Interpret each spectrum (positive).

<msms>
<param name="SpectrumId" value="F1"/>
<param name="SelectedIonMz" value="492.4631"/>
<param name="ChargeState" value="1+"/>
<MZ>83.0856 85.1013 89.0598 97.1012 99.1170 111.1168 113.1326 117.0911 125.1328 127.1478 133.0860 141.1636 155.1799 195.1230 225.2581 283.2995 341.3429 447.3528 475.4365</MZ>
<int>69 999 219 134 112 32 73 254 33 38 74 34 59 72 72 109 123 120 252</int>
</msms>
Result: Neutral losses: NH3 to 475.4365. Tentatively CCCCCCCCCCCCCCCCOCC(C)OCC(C)OCC(C)OCC(C)O or a related isomer (C28H58O5, [M+NH4]+). Likely class: Organooxygen compounds. RT 6.7 min.
Structure candidates for C28H58O5 [M+NH4]+, most likely first: 0.63 CCCCCCCCCCCCCCCCOCC(C)OCC(C)OCC(C)OCC(C)O; 0.07 2-[2-[2-(2-hexadecoxypropoxy)propoxy]propoxy]propan-1-ol, CCCCCCCCCCCCCCCCOC(C)COC(C)COC(C)COC(C)CO; 0.30 not listed

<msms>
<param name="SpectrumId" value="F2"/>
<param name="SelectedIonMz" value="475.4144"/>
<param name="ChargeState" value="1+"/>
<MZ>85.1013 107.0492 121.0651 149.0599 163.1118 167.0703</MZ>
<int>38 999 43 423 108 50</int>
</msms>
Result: Tentatively octadecyl 3-(3-tert-butyl-4-hydroxyphenyl)propanoate, CCCCCCCCCCCCCCCCCCOC(=O)CCc1ccc(O)c(C(C)(C)C)c1 or a related isomer (C31H54O3, [M+H]+). Likely class: Fatty Acyls. RT 6.7 min.
Structure candidates for C31H54O3 [M+H]+, most likely first: 0.41 octadecyl 3-(3-tert-butyl-4-hydroxyphenyl)propanoate, CCCCCCCCCCCCCCCCCCOC(=O)CCc1ccc(O)c(C(C)(C)C)c1; 0.04 tetradecyl 3-(3,5-ditert-butyl-4-hydroxyphenyl)propanoate, CCCCCCCCCCCCCCOC(=O)CCc1cc(C(C)(C)C)c(O)c(C(C)(C)C)c1; 0.55 not listed

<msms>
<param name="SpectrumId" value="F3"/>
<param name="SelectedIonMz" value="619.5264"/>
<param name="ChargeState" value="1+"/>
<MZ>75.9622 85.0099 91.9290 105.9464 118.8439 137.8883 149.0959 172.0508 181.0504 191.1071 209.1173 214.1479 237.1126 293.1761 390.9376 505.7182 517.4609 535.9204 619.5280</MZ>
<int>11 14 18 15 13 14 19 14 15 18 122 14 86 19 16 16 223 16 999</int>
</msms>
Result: Formula candidates: C34H71N2O7+ 0.32; C39H71O5+ 0.11. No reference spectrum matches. RT 6.8 min.

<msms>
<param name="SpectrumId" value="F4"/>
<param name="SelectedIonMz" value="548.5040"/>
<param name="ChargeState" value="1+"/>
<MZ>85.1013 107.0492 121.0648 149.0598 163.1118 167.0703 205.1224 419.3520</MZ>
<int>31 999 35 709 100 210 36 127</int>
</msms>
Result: Tentatively Irganox 1076, CCCCCCCCCCCCCCCCCCOC(=O)CCc1cc(C(C)(C)C)c(O)c(C(C)(C)C)c1 or a related isomer (C35H62O3, [M+NH4]+). Likely class: Fatty Acyls. RT 6.8 min.
Structure candidates for C35H62O3 [M+NH4]+, most likely first: 0.68 Irganox 1076, CCCCCCCCCCCCCCCCCCOC(=O)CCc1cc(C(C)(C)C)c(O)c(C(C)(C)C)c1; 0.32 not listed

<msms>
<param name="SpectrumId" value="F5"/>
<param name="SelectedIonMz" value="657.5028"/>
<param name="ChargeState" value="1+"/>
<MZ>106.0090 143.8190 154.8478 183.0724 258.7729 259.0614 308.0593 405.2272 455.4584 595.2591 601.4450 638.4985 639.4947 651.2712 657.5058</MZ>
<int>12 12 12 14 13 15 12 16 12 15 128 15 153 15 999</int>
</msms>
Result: Neutral losses: H2O to 639.4947. Ion C39H70NaO6+, likely [M+Na]+ of C39H70O6; structure open. This ion alone may not settle the call. RT 6.8 min.

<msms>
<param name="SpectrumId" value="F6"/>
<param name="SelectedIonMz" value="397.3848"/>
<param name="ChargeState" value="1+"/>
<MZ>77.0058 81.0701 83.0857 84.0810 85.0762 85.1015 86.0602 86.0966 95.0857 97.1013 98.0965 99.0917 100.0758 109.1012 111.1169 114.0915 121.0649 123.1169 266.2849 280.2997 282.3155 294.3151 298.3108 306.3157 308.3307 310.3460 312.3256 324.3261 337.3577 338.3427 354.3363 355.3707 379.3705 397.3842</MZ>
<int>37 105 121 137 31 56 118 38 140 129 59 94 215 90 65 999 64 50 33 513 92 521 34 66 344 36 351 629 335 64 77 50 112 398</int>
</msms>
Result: Small ions: 97.1013 C7H13+, 95.0857 C7H11+, 84.0810 C5H10N+. Formula: undetermined. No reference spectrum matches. RT 6.8 min.

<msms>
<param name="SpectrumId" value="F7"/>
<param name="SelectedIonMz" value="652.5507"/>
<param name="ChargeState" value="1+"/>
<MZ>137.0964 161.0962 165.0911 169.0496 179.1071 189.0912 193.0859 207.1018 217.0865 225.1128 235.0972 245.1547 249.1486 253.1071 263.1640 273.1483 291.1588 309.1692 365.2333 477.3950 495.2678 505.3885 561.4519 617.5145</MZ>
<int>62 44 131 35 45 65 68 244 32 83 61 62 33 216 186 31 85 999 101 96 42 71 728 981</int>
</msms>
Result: Neutral losses: H2O + NH3 to 617.5145. Ion C39H74NO6+, likely [M+NH4]+ of C39H70O6; structure open. RT 6.9 min.

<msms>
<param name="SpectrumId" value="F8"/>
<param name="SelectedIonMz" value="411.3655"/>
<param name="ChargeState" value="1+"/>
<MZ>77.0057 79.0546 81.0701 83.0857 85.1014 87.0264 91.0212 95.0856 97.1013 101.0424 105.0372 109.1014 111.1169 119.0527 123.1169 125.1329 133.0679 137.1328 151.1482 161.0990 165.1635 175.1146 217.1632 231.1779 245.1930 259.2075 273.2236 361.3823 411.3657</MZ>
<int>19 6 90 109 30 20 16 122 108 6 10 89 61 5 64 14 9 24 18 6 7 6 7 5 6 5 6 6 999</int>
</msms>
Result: Ion formula probably C29H47O+. This scan alone may not settle the call. RT 6.9 min.
Structure candidates for C29H46O [M+H]+, most likely first: 0.22 stigmast-1,4-dien-3-one, CCC(CCC(C)C1CCC2C3CCC4=CC(=O)C=CC4(C)C3CCC12C)C(C)C; 0.78 not listed

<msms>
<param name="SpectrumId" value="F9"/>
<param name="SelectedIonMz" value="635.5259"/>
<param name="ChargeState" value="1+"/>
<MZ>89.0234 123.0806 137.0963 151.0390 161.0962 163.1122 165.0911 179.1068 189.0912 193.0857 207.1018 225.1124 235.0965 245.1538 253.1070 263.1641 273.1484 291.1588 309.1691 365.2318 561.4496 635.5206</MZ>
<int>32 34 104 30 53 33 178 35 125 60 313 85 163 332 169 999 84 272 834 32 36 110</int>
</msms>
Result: Fragment formulas: 309.1691 C17H25O5+, 263.1641 C16H23O3+, 245.1538 C16H21O2+, 207.1018 C12H15O3+. Ion C39H71O6+, likely [M+H]+ of C39H70O6; structure open. RT 6.9 min.

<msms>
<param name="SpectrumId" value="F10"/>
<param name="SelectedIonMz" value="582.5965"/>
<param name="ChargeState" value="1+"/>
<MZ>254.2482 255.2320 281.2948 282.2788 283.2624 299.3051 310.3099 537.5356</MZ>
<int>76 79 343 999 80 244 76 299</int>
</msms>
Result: Tentatively N-[2-(hexadecanoylamino)ethyl]octadecanamide, CCCCCCCCCCCCCCCCCC(=O)NCCNC(=O)CCCCCCCCCCCCCCC or a related isomer (C36H72N2O2, [M+NH4]+). RT 7.0 min.
Structure candidates for C36H72N2O2 [M+NH4]+, most likely first: 0.63 N-[2-(hexadecanoylamino)ethyl]octadecanamide, CCCCCCCCCCCCCCCCCC(=O)NCCNC(=O)CCCCCCCCCCCCCCC; 0.37 not listed

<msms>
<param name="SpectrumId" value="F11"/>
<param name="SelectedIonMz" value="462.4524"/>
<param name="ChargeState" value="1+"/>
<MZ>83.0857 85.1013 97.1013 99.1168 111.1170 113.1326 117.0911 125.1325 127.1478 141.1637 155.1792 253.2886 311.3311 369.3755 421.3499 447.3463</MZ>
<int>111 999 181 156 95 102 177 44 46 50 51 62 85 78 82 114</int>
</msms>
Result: Small ions: 99.1168 C7H15+, 97.1013 C7H13+, 85.1013 C6H13+. Formula: undetermined. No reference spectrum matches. RT 7.0 min.

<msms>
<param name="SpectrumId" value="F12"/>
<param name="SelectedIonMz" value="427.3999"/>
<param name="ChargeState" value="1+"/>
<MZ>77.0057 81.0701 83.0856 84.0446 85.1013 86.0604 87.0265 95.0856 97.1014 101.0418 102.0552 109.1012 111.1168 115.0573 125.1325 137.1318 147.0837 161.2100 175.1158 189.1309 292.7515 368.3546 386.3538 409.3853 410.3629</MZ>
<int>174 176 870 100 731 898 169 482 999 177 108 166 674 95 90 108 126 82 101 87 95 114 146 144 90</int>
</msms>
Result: Small ions: 97.1014 C7H13+, 86.0604 C4H8NO+, 83.0856 C6H11+. Formula: undetermined. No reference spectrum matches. RT 7.0 min.

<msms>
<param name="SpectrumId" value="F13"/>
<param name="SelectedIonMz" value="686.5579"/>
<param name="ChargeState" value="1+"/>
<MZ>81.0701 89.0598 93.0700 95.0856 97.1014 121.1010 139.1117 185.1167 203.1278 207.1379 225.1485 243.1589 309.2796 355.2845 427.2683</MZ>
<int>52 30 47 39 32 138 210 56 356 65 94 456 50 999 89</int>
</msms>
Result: Formula candidates: C39H76NO8+ 0.65. If right, neutral C39H75NO8, [M+H]+. Under C39H76NO8+: fragment formulas: 355.2845 C21H39O4+, 243.1589 C13H23O4+. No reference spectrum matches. RT 7.1 min.

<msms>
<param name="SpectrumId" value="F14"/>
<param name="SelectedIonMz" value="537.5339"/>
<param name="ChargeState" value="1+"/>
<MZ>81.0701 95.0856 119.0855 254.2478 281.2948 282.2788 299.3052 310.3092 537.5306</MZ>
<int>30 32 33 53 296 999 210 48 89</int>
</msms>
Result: [M+H]+ of C34H68N2O2; probably N-[2-(hexadecanoylamino)ethyl]hexadecanamide, CCCCCCCCCCCCCCCC(=O)NCCNC(=O)CCCCCCCCCCCCCCC or a near isomer. Likely class: Fatty Acyls. RT 7.1 min.
Structure candidates for C34H68N2O2 [M+H]+, most likely first: 0.72 N-[2-(hexadecanoylamino)ethyl]hexadecanamide, CCCCCCCCCCCCCCCC(=O)NCCNC(=O)CCCCCCCCCCCCCCC; 0.28 not listed

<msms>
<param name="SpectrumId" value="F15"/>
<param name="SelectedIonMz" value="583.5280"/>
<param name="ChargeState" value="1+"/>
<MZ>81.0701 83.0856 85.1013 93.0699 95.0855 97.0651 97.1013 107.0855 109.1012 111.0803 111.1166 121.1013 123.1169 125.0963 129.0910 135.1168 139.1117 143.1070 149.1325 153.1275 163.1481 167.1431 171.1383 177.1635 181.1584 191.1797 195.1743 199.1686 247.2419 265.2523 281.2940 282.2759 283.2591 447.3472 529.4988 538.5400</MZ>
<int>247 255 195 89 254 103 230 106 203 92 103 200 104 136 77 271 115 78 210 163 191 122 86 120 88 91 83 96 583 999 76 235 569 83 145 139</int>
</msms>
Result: Neutral losses: 3 H2O to 529.4988. Ion C36H71O5+, likely [M+H]+ of C36H70O5; structure open. This scan alone may not settle the call. RT 7.1 min.
Structure candidates for C36H70O5 [M+H]+, most likely first: 0.17 12-(12-hydroxyoctadecanoyloxy)octadecanoic acid, CCCCCCC(O)CCCCCCCCCCC(=O)OC(CCCCCC)CCCCCCCCCCC(=O)O; 0.04 12-(7-hydroxyoctadecanoyloxy)octadecanoic acid, CCCCCCCCCCCC(O)CCCCCC(=O)OC(CCCCCC)CCCCCCCCCCC(=O)O; 0.03 8-hydroxyoctadecanoyl 8-hydroxyoctadecanoate, CCCCCCCCCCC(O)CCCCCCC(=O)OC(=O)CCCCCCC(O)CCCCCCCCCC; 0.03 12-hydroxyoctadecanoyl 12-hydroxyoctadecanoate, CCCCCCC(O)CCCCCCCCCCC(=O)OC(=O)CCCCCCCCCCC(O)CCCCCC; 0.03 4-hydroxyoctadecanoyl 4-hydroxyoctadecanoate, CCCCCCCCCCCCCCC(O)CCC(=O)OC(=O)CCC(O)CCCCCCCCCCCCCC; 0.70 not listed

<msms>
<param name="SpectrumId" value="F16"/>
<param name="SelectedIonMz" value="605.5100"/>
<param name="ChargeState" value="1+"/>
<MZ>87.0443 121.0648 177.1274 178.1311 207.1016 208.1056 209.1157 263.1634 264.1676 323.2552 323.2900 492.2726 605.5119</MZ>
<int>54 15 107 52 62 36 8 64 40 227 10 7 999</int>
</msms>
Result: Ion formula probably C36H70NaO5+. This ion alone may not settle the call. RT 7.1 min.

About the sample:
Organism: Amycolatopsis
Mass spectrometer: Q-Exactive
Study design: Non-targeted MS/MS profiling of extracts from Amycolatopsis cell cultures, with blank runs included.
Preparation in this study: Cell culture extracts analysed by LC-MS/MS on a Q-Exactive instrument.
Method: Q-Exactive LC-MS/MS
Material: cell culture extract
Data set: Amycolatopsis Extracts
